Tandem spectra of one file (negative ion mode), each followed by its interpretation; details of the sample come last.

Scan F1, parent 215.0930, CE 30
215.0930 : 100 C10H15O5- (precursor); 171.1036 : 62 C9H15O3-; 59.0137 : 42 C2H3O2-; 197.1190 : 26; 125.0982 : 22 C8H13O-; 153.1295 : 21; 57.0344 : 14 C3H5O-; 153.0931 : 13 C9H13O2-; 113.0619 : 12 C6H9O2-; 87.0094 : 11 C3H3O3-; 71.0140 : 10 C3H3O2-; 111.0462 : 10 C6H7O2-; 73.0297 : 7 C3H5O2-; 97.0669 : 7 C6H9O-; 127.0775 : 4 C7H11O2-; 157.0512 : 4 C7H9O4-; 111.0826 : 4 C7H11O-; 85.0301 : 4 C4H5O2-; 127.0411 : 3 C6H7O3-; 169.1605 : 3; 172.1068 : 3; 99.0098 : 3 C4H3O3-; 171.0670 : 3 C8H11O4-; 153.0568 : 3 C8H9O3-
Annotation: Tentative composition C10H15O5-. Elutes at 23.9 min.

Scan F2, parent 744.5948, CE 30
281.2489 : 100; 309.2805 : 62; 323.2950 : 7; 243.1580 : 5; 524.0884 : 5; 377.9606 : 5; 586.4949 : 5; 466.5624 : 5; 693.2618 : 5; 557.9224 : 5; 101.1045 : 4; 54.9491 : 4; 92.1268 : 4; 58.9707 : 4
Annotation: Tentative formulas, best first: C49H78NO4- 0.55. If right, neutral C49H79NO4, [M-H]-. Under C49H78NO4-: assigned ions: 323.2950 C21H39O2-, 309.2805 C20H37O2-, 281.2489 C18H33O2-. Elutes at 23.8 min.

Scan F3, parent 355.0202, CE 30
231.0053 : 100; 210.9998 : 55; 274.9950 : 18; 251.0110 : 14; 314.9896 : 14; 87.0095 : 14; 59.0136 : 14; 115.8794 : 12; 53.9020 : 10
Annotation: By mass alone: 87.0095 C3H3O3-, 59.0136 C2H3O2-. Elutes at 24.5 min.

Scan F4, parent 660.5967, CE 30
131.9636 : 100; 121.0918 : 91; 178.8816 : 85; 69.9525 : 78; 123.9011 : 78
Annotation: Likely inorganic or metal-containing ion. Elutes at 23.7 min.

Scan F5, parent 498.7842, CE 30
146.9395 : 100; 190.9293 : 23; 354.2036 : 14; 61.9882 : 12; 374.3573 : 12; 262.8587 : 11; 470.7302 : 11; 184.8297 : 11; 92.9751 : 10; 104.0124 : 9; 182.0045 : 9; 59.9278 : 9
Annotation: Likely inorganic or metal-containing ion. Elutes at 23.3 min.

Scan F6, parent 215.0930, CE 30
215.0929 : 100 C10H15O5- (precursor); 171.1035 : 59 C9H15O3-; 59.0137 : 39 C2H3O2-; 197.1190 : 25; 153.1295 : 17; 153.0930 : 17 C9H13O2-; 125.0982 : 15 C8H13O-; 57.0344 : 15 C3H5O-; 87.0094 : 12 C3H3O3-; 97.0669 : 10 C6H9O-; 71.0139 : 10 C3H3O2-; 113.0619 : 9 C6H9O2-; 111.0826 : 9 C7H11O-; 127.0774 : 7 C7H11O2-; 111.0463 : 7; 73.0297 : 7 C3H5O2-; 99.0461 : 6 C5H7O2-; 85.0300 : 6 C4H5O2-; 109.0669 : 6 C7H9O-; 83.0506 : 4 C5H7O-; 144.9927 : 4; 127.0410 : 4 C6H7O3-; 135.0824 : 3 C9H11O-; 99.0099 : 3; 129.0570 : 3; 197.0826 : 3 C10H13O4-; 153.0569 : 2
Annotation: Tentative composition C10H15O5-. The spectrum may be mixed. Elutes at 25.2 min.

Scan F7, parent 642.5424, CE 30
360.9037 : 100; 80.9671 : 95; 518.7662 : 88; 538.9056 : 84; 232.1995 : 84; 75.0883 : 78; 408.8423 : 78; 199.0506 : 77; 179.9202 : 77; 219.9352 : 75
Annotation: Likely inorganic or metal-containing ion. Elutes at 24.3 min.

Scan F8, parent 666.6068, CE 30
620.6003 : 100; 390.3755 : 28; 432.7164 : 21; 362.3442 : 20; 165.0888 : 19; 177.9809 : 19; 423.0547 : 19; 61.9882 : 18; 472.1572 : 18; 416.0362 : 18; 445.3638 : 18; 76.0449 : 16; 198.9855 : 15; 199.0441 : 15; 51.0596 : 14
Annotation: Neutral losses: CH2O2 to 620.6003. Tentative formulas, best first: C41H80NO5- 0.61. Under C41H80NO5-: peaks explained: 620.6003 C40H78NO3-, 390.3755 C26H48NO-, 362.3442 C24H44NO-. Elutes at 23.8 min.

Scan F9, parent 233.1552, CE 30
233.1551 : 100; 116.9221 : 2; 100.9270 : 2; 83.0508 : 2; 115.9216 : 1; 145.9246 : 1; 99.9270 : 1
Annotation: Ion formula C15H21O2-; adduct and structure open. A better scan would help confirm this. Elutes at 24.1 min.

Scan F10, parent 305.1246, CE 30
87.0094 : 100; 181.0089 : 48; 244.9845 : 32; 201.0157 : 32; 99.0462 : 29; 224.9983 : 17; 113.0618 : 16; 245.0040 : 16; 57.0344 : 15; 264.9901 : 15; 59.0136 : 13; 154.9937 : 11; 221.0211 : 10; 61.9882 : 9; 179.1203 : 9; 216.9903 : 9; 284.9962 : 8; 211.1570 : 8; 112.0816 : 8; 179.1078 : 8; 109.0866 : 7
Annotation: Tentative composition C13H21O8-. Another ion of the same compound would help confirm this. Elutes at 24.8 min.

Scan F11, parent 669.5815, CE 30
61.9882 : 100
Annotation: Tentative formulas, best first: C39H77N2O6- 0.19. Elutes at 24.5 min.

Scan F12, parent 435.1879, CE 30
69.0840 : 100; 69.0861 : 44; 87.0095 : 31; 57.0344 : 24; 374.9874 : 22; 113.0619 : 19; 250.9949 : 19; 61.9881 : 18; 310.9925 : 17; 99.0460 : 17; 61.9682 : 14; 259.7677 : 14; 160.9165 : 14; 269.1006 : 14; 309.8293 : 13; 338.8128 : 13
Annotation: By mass alone: 87.0095 C3H3O3-, 57.0344 C3H5O-. Elutes at 24.5 min.

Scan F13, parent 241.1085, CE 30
197.1554 : 100; 87.0094 : 95 C3H3O3-; 241.1085 : 78 C12H17O5- (precursor); 173.0462 : 55 C7H9O5-; 157.0092 : 46; 197.1192 : 39 C11H17O3-; 59.0137 : 30 C2H3O2-; 127.0412 : 30; 57.0344 : 28 C3H5O-; 153.0931 : 27 C9H13O2-; 137.0029 : 23; 220.9849 : 21; 200.9987 : 20; 97.0670 : 11 C6H9O-; 223.1344 : 10; 113.0255 : 9 C5H5O3-; 85.0300 : 9 C4H5O2-; 180.9926 : 8; 179.1086 : 8 C11H15O2-; 92.9967 : 8; 221.0047 : 8; 179.1449 : 8; 113.0619 : 8 C6H9O2-; 73.0296 : 7 C3H5O2-; 104.9549 : 6; 99.0462 : 6 C5H7O2-; 62.9886 : 6; 139.0778 : 5
Annotation: Tentative composition C12H17O5-. Another ion of the same compound would help confirm this. The spectrum may be mixed. Elutes at 23.4 min.

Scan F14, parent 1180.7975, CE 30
101.0254 : 100 C4H5O3-; 221.0672 : 85 C8H13O7-; 89.0251 : 68 C3H5O3-; 179.0569 : 55 C6H11O6-; 161.0464 : 52 C6H9O5-; 143.0359 : 49 C6H7O4-; 113.0256 : 46; 648.6318 : 40; 119.0360 : 24 C4H7O4-; 263.0776 : 8 C10H15O8-; 87.0094 : 7 C3H3O3-; 131.0360 : 6 C5H7O4-; 754.7278 : 5 C47H96NO5-; 119.0636 : 4; 906.8013 : 4 C52H108NO10-; 141.0202 : 4 C6H5O4-; 219.2559 : 4; 274.3346 : 4; 472.1426 : 4; 86.9315 : 4; 376.0821 : 4; 457.2755 : 4
Annotation: Tentatively CCCCCCCCCCCCCC=CC(O)C(COC1OC(COC2OC(CO)C(OC3OC(CO)C(O)C(O)C3O)C(O)C2O)C(O)C(O)C1O)NC(=O)CCCCCCCCCCCCCCCCCCCCCCC or a related isomer (C60H113NO18, [M+HCOO]-). Class: Sphingolipids. Elutes at 23.8 min.
Possible structures for C60H113NO18 [M+HCOO]- (probability): CCCCCCCCCCCCCC=CC(O)C(COC1OC(CO)C(OC2OC(CO)C(OC3OC(CO)C(O)C(O)C3O)C(O)C2O)C(O)C1O)NC(=O)CCCCCCCCCCCCCCCCCCCCCCC, p=0.07 | CCCCCCCCCCCCCC=CC(O)C(COC1OC(CO)C(O)C(OC2OC(CO)C(O)C(O)C2O)C1OC1OC(CO)C(O)C(O)C1O)NC(=O)CCCCCCCCCCCCCCCCCCCCCCC, p=0.06 | CCCCCCCCCCCCCC=CC(O)C(COC1OC(COC2OC(CO)C(OC3OC(CO)C(O)C(O)C3O)C(O)C2O)C(O)C(O)C1O)NC(=O)CCCCCCCCCCCCCCCCCCCCCCC, p=0.05 | something else, p=0.82

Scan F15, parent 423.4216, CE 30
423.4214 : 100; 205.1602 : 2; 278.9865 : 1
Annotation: Ion formula C28H55O2-; adduct and structure open. Another ion of the same compound would help confirm this. Elutes at 24.0 min.

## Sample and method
Organism or sample type: Homo sapiens
Instrument: Thermo Q Exactive Orbitrap
Material: pancreatic cancer cells
Strain: MiaPaCa-2
Extract: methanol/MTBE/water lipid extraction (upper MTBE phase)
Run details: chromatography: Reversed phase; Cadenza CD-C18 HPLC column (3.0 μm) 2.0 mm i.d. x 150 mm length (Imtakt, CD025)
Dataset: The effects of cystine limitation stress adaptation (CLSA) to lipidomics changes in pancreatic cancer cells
